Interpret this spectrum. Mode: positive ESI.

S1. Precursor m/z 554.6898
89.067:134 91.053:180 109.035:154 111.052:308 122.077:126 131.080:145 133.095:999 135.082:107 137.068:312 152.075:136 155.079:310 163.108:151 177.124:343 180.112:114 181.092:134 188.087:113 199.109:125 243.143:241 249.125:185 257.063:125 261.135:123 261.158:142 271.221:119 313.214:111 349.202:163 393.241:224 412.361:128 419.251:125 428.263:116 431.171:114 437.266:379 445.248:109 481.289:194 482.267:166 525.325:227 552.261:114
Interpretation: Low-mass fragments fit 133.095 C5H13N2O2+. No confident formula. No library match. tR 5.3 min.

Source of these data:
Sample origin: Homo sapiens
Acquired on: maXis
Study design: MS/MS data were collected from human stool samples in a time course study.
Material: stool
Method: maXis instrument, MS/MS
Study: Human Stool Study from Human Stool
Accession: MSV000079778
